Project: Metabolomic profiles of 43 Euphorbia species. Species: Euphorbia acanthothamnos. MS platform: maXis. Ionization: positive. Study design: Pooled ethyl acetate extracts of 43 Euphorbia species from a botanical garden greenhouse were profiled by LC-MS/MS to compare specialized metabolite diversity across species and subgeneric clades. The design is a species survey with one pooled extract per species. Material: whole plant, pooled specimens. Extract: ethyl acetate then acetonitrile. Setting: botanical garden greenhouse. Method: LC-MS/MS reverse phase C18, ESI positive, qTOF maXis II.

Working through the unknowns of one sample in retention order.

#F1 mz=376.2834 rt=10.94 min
(193.1583 40) "C13H21O+ loss of C10H17NO2"|(176.1478 8)|(175.1470 100) "C13H19+"|
(167.1039 8)|(149.0949 6) "C10H13O+"|(135.1163 15) "C10H15+"|
(133.1006 17) "C10H13+"|(119.0857 7) "C9H11+"
Interpretation: Ion C23H38NO3+, likely [M+NH4]+ of C23H34O3; structure open.

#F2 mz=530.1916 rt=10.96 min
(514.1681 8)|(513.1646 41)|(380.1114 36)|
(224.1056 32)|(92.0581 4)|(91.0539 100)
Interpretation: Tentative formulas, best first: C29H28N3O7+ (89% of fragment height); C24H33N3NaO7S+ (94% of fragment height). If C29H28N3O7+: fragment formulas: 513.1646 C29H25N2O7+, 380.1114 C21H18NO6+, 224.1056 C15H14NO+, 91.0539 C7H7+. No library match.

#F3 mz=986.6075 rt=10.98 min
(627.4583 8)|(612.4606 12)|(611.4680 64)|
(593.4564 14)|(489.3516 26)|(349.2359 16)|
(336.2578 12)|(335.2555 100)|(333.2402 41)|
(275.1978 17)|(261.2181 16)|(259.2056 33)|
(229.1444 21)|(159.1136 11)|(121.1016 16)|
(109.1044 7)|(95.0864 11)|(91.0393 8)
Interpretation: No confident formula. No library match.

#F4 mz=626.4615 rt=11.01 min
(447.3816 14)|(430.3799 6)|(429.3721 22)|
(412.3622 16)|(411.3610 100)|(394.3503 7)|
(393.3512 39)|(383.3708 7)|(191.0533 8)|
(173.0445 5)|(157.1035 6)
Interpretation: Ion C35H64NO8+, likely [M+NH4]+ of C35H60O8; structure open. Much of the strong signal is not assigned to this ion.

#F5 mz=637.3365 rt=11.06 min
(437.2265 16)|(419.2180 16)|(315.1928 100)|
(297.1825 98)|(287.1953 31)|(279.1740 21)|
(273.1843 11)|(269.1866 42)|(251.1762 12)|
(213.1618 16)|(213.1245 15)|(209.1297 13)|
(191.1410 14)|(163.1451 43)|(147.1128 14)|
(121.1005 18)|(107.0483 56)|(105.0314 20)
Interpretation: Low-mass fragments fit 107.0483 C7H7O+. No confident formula. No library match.

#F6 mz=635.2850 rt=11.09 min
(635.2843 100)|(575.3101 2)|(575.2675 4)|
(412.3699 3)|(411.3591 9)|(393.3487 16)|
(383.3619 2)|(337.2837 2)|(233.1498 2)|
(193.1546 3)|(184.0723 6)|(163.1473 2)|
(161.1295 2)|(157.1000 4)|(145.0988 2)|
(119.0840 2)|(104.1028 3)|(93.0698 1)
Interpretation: Low-mass fragments fit 163.1473 C12H19+, 157.1000 C12H13+, 119.0840 C9H11+, 93.0698 C7H9+. Tentative formulas, best first: C31H48NaO10S+ (73% of fragment height). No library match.

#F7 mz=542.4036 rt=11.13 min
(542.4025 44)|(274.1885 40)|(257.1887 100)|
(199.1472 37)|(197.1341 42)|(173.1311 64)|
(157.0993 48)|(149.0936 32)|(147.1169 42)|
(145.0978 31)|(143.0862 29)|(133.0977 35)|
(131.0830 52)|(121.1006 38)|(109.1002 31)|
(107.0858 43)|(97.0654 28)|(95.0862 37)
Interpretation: Tentative composition C30H56NO7+.

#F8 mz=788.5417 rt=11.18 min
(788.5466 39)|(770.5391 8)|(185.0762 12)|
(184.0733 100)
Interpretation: Tentative composition C42H79NO10P+.
